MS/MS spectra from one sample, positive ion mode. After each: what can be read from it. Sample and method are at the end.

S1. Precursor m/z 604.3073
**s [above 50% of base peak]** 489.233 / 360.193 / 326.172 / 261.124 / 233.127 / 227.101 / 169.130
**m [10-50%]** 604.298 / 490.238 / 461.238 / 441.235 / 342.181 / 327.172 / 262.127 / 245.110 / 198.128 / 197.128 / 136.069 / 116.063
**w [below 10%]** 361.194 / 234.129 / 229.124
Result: Assigned ions: 489.233 C24H33N4O7+, 261.124 C14H17N2O3+, 233.127 C13H17N2O2+, 229.124 C15H17O2+, 197.128 C10H17N2O2+. Likely beta-casochemotide-1, CC(C)C(NC(=O)C1CCCN1C(=O)C(N)Cc1ccc(O)cc1)C(=O)NC(CCC(=O)O)C(=O)N1CCCC1C(=O)O or a close isomer (C29H41N5O9, [M+H]+). Class: Polypeptides. (p = 0.72). RT = 2.3 min.
Structure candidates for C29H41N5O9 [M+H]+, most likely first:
72% beta-casochemotide-1, CC(C)C(NC(=O)C1CCCN1C(=O)C(N)Cc1ccc(O)cc1)C(=O)NC(CCC(=O)O)C(=O)N1CCCC1C(=O)O
28% other

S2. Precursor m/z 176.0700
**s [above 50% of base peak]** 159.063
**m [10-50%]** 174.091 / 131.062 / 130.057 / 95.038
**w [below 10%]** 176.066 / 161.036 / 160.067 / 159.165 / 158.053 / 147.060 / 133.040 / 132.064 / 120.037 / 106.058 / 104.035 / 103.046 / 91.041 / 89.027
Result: Tentative composition C10H10NO2+. A better scan would help confirm this. Some main peaks are unassigned, so the spectrum may be mixed. RT = 2.3 min

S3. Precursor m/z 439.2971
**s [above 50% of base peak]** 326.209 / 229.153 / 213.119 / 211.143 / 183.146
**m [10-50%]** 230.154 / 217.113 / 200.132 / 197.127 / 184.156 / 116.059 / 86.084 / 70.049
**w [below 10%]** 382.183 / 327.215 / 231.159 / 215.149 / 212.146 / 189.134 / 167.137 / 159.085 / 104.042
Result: Ion C22H39N4O5+, likely [M+H]+ of C22H38N4O5; structure open. A better scan would help confirm this. (p = 0.80). RT = 2.4 min.
Structure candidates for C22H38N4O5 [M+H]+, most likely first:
5% CCC(C)C(N)C(=O)N1CCCC1C(=O)NC(CC(C)C)C(=O)N1CCCC1C(=O)O (in silico)
4% CC(C)CC(N)C(=O)N1CCCC1C(=O)NC(CC(C)C)C(=O)N1CCCC1C(=O)O (in silico)
3% CCC(C)C(NC(=O)C1CCCN1C(=O)C(N)CC(C)C)C(=O)N1CCCC1C(=O)O (in silico)
88% other

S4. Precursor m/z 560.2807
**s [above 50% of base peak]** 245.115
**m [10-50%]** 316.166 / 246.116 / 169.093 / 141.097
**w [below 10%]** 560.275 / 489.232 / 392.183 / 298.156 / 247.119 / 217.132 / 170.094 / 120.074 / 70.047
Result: Likely CC(N)C(=O)N1CCCC1C(=O)NC(Cc1ccccc1)C(=O)N1CCCC1C(=O)NC(CCC(=O)O)C(=O)O or a close isomer (C27H37N5O8, [M+H]+). (p = 0.75). RT = 2.4 min.
Structure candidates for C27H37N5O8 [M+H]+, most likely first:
75% CC(N)C(=O)N1CCCC1C(=O)NC(Cc1ccccc1)C(=O)N1CCCC1C(=O)NC(CCC(=O)O)C(=O)O
25% other

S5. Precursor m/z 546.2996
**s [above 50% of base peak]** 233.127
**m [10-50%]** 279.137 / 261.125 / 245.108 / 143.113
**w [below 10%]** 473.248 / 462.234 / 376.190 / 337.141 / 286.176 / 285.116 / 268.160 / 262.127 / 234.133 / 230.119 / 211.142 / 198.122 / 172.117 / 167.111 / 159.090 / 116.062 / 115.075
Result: Tentative composition C27H40N5O7+. A better scan would help confirm this. (p = 0.69). RT = 2.4 min.
Structure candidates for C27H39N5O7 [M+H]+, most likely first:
39% CC(N)C(=O)NC(C(=O)N1CCCC1C(=O)NC(Cc1ccc(O)cc1)C(=O)N1CCCC1C(=O)O)C(C)C
61% other

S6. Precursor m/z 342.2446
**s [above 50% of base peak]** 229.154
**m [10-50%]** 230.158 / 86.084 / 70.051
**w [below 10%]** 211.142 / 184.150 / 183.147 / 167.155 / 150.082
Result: Tentative composition C22H32NO2+. A better scan would help confirm this. Some main peaks are unassigned, so the spectrum may be mixed. RT = 2.4 min

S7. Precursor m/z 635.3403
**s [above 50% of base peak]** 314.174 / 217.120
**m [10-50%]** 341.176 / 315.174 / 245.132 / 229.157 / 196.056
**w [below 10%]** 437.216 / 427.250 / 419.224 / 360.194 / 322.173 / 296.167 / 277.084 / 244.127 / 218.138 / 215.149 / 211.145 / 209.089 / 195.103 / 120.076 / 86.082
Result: Tentative composition C30H47N6O9+. A better scan would help confirm this. (p = 0.70). RT = 2.4 min

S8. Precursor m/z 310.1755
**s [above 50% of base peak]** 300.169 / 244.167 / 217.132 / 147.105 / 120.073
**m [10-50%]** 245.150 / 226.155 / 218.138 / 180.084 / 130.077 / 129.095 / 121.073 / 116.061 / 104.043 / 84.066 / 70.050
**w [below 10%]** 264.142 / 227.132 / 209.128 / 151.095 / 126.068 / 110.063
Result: Tentative composition C19H21FN3+. A better scan would help confirm this. Some main peaks are unassigned, so the spectrum may be mixed. RT = 2.5 min

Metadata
Source: Pseudomonas aeruginosa
MS platform: microTOF LC
Extract: ethyl acetate/methanol
Strain: PA14
Genotype: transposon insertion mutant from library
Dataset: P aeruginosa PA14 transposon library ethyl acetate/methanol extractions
